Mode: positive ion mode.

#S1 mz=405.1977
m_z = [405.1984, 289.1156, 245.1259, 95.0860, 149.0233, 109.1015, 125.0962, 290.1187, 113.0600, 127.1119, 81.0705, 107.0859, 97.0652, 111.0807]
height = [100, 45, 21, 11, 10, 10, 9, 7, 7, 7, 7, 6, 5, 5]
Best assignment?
By mass alone: 127.1119 C8H15O+, 113.0600 C6H9O2+, 111.0807 C7H11O+, 109.1015 C8H13+, 107.0859 C8H11+, 97.0652 C6H9O+, 95.0860 C7H11+, 81.0705 C6H9+. It comes off at 4.4 min.

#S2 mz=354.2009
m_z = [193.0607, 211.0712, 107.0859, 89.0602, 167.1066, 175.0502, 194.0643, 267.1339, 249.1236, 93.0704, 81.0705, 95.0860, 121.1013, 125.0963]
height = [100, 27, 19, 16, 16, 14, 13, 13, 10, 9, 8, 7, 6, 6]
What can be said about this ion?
By mass alone: 107.0859 C8H11+, 95.0860 C7H11+, 93.0704 C7H9+, 89.0602 C4H9O2+, 81.0705 C6H9+. It comes off at 4.5 min.

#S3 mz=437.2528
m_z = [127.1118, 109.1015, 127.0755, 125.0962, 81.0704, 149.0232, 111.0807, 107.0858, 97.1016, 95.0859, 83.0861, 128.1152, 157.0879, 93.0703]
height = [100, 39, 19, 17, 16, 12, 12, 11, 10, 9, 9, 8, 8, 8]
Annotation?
Ion formula probably C24H37O7+. This ion alone may not settle the call. It comes off at 4.5 min.
Peak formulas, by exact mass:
  81.0704 C6H9+
  83.0861 C6H11+
  93.0703 C7H9+
  95.0859 C7H11+
  97.1016 C7H13+
  107.0858 C8H11+
  109.1015 C8H13+
  111.0807 C7H11O+
  127.0755 C7H11O2+
  127.1118 C8H15O+
  149.0232 C8H5O3+

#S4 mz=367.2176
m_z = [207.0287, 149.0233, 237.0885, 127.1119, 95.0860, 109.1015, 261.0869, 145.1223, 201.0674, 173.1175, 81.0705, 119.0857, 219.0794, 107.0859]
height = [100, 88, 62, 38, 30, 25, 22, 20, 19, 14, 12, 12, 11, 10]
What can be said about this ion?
By mass alone: 145.1223 C8H17O2+, 127.1119 C8H15O+, 119.0857 C9H11+, 109.1015 C8H13+, 107.0859 C8H11+, 95.0860 C7H11+, 81.0705 C6H9+. It comes off at 4.5 min.

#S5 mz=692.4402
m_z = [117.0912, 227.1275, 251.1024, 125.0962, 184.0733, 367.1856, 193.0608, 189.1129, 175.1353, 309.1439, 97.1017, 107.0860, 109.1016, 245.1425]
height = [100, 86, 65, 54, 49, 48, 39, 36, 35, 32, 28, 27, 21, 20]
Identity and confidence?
By mass alone: 117.0912 C6H13O2+, 109.1016 C8H13+, 107.0860 C8H11+, 97.1017 C7H13+. It comes off at 4.5 min.

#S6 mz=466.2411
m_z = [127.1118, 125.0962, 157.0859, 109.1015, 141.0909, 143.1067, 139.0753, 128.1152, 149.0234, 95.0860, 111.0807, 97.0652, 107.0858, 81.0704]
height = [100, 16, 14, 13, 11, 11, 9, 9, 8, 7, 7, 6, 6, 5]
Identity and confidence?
Ion formula probably C24H36NO8+. A better scan would help confirm this. It comes off at 4.6 min.
Peak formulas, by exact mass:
  81.0704 C6H9+
  95.0860 C7H11+
  97.0652 C6H9O+
  107.0858 C8H11+
  109.1015 C8H13+
  111.0807 C7H11O+
  127.1118 C8H15O+
  139.0753 C8H11O2+
  141.0909 C8H13O2+
  143.1067 C8H15O2+
  149.0234 C8H5O3+
  157.0859 C8H13O3+

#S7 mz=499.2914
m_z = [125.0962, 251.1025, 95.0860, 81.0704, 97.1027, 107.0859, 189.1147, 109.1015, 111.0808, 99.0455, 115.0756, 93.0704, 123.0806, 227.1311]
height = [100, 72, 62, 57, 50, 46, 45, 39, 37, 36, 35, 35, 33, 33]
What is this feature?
By mass alone: 115.0756 C6H11O2+, 111.0808 C7H11O+, 109.1015 C8H13+, 107.0859 C8H11+, 95.0860 C7H11+, 93.0704 C7H9+, 81.0704 C6H9+. Formula candidates: C27H39N4O5+ (86% of fragment height). It comes off at 4.6 min.

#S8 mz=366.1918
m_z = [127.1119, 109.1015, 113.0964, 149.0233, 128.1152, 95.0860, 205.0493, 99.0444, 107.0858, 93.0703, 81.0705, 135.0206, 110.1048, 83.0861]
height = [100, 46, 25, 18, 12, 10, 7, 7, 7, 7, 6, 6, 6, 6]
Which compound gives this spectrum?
Formula candidates: C19H28NO6+ (80% of fragment height). Under C19H28NO6+: main product ions: 205.0493 C11H9O4+, 149.0233 C8H5O3+, 127.1119 C8H15O+, 113.0964 C7H13O+, 109.1015 C8H13+, 107.0858 C8H11+, 99.0444 C5H7O2+, 95.0860 C7H11+, 93.0703 C7H9+, 83.0861 C6H11+, 81.0705 C6H9+. It comes off at 4.6 min.

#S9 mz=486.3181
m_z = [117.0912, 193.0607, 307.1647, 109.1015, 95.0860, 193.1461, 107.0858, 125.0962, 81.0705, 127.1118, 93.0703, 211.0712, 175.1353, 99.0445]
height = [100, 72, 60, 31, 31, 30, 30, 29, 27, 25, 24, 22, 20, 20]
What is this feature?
By mass alone: 127.1118 C8H15O+, 117.0912 C6H13O2+, 109.1015 C8H13+, 107.0858 C8H11+, 99.0445 C5H7O2+, 95.0860 C7H11+, 93.0703 C7H9+, 81.0705 C6H9+. It comes off at 4.7 min.

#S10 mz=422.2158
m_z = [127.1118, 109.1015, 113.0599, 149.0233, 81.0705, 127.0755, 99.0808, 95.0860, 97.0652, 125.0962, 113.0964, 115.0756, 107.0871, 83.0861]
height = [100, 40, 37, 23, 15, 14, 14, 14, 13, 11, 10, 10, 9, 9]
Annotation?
By mass alone: 127.1118 C8H15O+, 127.0755 C7H11O2+, 115.0756 C6H11O2+, 113.0964 C7H13O+, 113.0599 C6H9O2+, 109.1015 C8H13+, 99.0808 C6H11O+, 97.0652 C6H9O+, 95.0860 C7H11+, 83.0861 C6H11+, 81.0705 C6H9+. It comes off at 4.7 min.

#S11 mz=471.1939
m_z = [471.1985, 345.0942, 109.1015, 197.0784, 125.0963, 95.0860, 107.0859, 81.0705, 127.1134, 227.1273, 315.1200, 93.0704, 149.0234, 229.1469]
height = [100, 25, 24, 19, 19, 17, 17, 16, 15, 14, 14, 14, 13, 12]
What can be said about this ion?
By mass alone: 109.1015 C8H13+, 107.0859 C8H11+, 95.0860 C7H11+, 93.0704 C7H9+, 81.0705 C6H9+. It comes off at 4.8 min.

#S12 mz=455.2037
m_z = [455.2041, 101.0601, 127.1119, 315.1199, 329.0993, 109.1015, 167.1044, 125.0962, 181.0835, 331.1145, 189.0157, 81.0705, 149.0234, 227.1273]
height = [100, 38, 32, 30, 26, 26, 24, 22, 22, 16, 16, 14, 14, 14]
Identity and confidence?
Ion formula probably C24H32NaO7+. It comes off at 4.8 min.
Peak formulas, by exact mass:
  81.0705 C6H9+
  101.0601 C5H9O2+
  109.1015 C8H13+
  127.1119 C8H15O+
  149.0234 C8H5O3+
  167.1044 C8H16NaO2+
  181.0835 C8H14NaO3+
  189.0157 C8H6NaO4+
  227.1273 C12H19O4+
  315.1199 C16H20NaO5+
  329.0993 C16H18NaO6+
  331.1145 C16H20NaO6+
  455.2041 C24H32NaO7+ (precursor)

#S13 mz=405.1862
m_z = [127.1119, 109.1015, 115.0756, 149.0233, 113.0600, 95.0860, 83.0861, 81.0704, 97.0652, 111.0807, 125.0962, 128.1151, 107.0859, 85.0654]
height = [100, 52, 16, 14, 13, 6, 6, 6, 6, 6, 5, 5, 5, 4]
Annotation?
By mass alone: 127.1119 C8H15O+, 115.0756 C6H11O2+, 113.0600 C6H9O2+, 111.0807 C7H11O+, 109.1015 C8H13+, 97.0652 C6H9O+, 95.0860 C7H11+, 83.0861 C6H11+, 81.0704 C6H9+. It comes off at 4.8 min.

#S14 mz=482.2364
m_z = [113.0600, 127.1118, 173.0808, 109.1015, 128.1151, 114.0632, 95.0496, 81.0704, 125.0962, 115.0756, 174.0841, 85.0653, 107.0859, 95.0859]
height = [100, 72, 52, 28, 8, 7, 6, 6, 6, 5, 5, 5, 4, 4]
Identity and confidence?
Ion formula probably C24H36NO9+. It comes off at 4.8 min.
Peak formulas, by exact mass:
  81.0704 C6H9+
  85.0653 C5H9O+
  95.0496 C6H7O+
  95.0859 C7H11+
  107.0859 C8H11+
  109.1015 C8H13+
  113.0600 C6H9O2+
  115.0756 C6H11O2+
  127.1118 C8H15O+
  173.0808 C8H13O4+

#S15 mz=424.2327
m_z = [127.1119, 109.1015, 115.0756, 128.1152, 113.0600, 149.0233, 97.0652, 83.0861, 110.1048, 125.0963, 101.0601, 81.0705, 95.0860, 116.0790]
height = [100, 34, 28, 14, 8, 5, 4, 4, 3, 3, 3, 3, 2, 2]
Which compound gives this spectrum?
Ion formula probably C22H34NO7+. It comes off at 4.8 min.
Peak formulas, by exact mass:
  97.0652 C6H9O+
  109.1015 C8H13+
  113.0600 C6H9O2+
  115.0756 C6H11O2+
  127.1119 C8H15O+
  149.0233 C8H5O3+

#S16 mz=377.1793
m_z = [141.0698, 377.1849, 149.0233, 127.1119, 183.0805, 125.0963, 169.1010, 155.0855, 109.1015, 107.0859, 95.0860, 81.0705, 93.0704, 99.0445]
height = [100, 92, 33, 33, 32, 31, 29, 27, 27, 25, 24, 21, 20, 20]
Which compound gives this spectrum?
By mass alone: 169.1010 C13H13+, 155.0855 C12H11+, 141.0698 C11H9+, 127.1119 C8H15O+, 109.1015 C8H13+, 107.0859 C8H11+, 99.0445 C5H7O2+, 95.0860 C7H11+, 93.0704 C7H9+, 81.0705 C6H9+. It comes off at 4.8 min.

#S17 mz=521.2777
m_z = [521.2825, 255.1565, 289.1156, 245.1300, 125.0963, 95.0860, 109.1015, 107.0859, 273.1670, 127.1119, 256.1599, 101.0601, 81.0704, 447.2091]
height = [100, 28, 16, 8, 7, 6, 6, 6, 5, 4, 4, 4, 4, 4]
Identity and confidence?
By mass alone: 127.1119 C8H15O+, 109.1015 C8H13+, 107.0859 C8H11+, 101.0601 C5H9O2+, 95.0860 C7H11+, 81.0704 C6H9+. It comes off at 4.9 min.

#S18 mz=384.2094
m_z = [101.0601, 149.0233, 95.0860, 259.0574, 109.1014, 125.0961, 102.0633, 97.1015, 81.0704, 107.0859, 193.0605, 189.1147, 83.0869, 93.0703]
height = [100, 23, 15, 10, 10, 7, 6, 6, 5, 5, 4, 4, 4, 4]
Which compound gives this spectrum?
By mass alone: 109.1014 C8H13+, 101.0601 C5H9O2+, 97.1015 C7H13+, 95.0860 C7H11+. It comes off at 4.9 min.

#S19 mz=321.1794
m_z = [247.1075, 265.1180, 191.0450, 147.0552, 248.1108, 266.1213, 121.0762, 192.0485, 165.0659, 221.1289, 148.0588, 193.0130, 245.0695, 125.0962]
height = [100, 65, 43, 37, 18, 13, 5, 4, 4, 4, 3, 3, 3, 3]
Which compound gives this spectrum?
Neutral losses: C4H8 to 265.1180. By mass alone: 121.0762 C7H9N2+. Formula candidates: C17H25N2O4+ (76% of fragment height). It comes off at 4.9 min.

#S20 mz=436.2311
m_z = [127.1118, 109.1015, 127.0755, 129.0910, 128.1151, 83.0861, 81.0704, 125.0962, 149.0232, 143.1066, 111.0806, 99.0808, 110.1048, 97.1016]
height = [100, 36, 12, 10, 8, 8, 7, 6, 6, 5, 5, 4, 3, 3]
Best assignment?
By mass alone: 143.1066 C8H15O2+, 129.0910 C7H13O2+, 127.1118 C8H15O+, 127.0755 C7H11O2+, 109.1015 C8H13+, 83.0861 C6H11+, 81.0704 C6H9+. Formula candidates: C23H34NO7+ (92% of fragment height). It comes off at 4.9 min.

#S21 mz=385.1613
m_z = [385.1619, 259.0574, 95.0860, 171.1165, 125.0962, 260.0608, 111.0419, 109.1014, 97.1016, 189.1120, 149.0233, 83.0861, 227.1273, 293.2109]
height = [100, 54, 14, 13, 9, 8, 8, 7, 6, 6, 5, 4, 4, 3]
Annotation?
C20H26NaO6+; most likely C20H26O6 as [M+Na]+. No structure assigned. It comes off at 4.9 min.
Peak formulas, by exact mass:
  83.0861 C6H11+
  95.0860 C7H11+
  97.1016 C7H13+
  109.1014 C8H13+
  111.0419 C4H8NaO2+
  149.0233 C8H5O3+
  171.1165 C13H15+
  189.1120 C9H17O4+
  227.1273 C12H19O4+
  259.0574 C12H12NaO5+
  385.1619 C20H26NaO6+ (precursor)

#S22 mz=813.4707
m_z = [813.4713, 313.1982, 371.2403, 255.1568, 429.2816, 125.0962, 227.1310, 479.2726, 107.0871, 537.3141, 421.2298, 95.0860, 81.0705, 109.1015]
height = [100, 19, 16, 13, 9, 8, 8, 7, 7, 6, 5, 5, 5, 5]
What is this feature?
By mass alone: 109.1015 C8H13+, 95.0860 C7H11+, 81.0705 C6H9+. It comes off at 4.9 min.

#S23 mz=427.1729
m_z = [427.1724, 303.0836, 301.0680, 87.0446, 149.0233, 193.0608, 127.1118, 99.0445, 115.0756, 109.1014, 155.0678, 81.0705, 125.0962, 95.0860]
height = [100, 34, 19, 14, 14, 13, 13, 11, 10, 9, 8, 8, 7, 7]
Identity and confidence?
By mass alone: 127.1118 C8H15O+, 115.0756 C6H11O2+, 109.1014 C8H13+, 99.0445 C5H7O2+, 95.0860 C7H11+, 87.0446 C4H7O2+, 81.0705 C6H9+. Formula candidates: C22H28NaO7+ (94% of fragment height). It comes off at 5.0 min.

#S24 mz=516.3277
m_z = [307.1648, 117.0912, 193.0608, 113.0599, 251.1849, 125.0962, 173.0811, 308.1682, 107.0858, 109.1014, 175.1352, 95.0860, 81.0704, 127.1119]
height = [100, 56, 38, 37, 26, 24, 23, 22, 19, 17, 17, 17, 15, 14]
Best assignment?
By mass alone: 127.1119 C8H15O+, 117.0912 C6H13O2+, 113.0599 C6H9O2+, 109.1014 C8H13+, 107.0858 C8H11+, 95.0860 C7H11+, 81.0704 C6H9+. It comes off at 5.0 min.

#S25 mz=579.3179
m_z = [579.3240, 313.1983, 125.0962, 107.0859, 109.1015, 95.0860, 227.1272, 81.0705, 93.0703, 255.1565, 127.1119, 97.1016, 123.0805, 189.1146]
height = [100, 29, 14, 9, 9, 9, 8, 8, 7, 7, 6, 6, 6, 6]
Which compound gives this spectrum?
By mass alone: 127.1119 C8H15O+, 109.1015 C8H13+, 107.0859 C8H11+, 97.1016 C7H13+, 95.0860 C7H11+, 93.0703 C7H9+, 81.0705 C6H9+. It comes off at 5.0 min.

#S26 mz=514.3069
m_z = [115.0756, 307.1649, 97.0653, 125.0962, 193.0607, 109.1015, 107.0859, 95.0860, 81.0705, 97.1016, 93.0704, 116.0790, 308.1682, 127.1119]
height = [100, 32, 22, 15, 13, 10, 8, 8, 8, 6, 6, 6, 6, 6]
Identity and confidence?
By mass alone: 127.1119 C8H15O+, 115.0756 C6H11O2+, 109.1015 C8H13+, 107.0859 C8H11+, 97.1016 C7H13+, 97.0653 C6H9O+, 95.0860 C7H11+, 93.0704 C7H9+, 81.0705 C6H9+. It comes off at 5.0 min.

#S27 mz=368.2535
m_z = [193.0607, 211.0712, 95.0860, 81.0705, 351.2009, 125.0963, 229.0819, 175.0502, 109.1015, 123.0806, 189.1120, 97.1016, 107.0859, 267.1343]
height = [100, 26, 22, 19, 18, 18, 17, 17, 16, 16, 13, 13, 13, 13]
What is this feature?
By mass alone: 109.1015 C8H13+, 107.0859 C8H11+, 97.1016 C7H13+, 95.0860 C7H11+, 81.0705 C6H9+. It comes off at 5.0 min.

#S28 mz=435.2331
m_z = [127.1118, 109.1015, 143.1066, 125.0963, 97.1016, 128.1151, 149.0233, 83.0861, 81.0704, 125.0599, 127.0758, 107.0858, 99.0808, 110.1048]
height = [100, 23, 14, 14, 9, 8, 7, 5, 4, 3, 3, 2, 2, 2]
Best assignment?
By mass alone: 143.1066 C8H15O2+, 127.1118 C8H15O+, 109.1015 C8H13+, 97.1016 C7H13+. Formula candidates: C31H31O2+ (84% of fragment height). It comes off at 5.0 min.

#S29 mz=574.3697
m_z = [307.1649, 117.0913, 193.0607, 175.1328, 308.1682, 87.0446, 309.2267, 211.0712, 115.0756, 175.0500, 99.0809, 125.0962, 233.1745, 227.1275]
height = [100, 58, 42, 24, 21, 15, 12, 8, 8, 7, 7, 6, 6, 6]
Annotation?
By mass alone: 117.0913 C6H13O2+, 115.0756 C6H11O2+, 99.0809 C6H11O+, 87.0446 C4H7O2+. It comes off at 5.1 min.

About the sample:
Listed for the study as a whole: Homo sapiens, environmental samples
Mass spectrometer: Orbitrap (Q-Exactive)
Preparation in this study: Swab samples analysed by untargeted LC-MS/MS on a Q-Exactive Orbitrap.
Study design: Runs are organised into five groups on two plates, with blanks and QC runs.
Sample metadata: material: swab
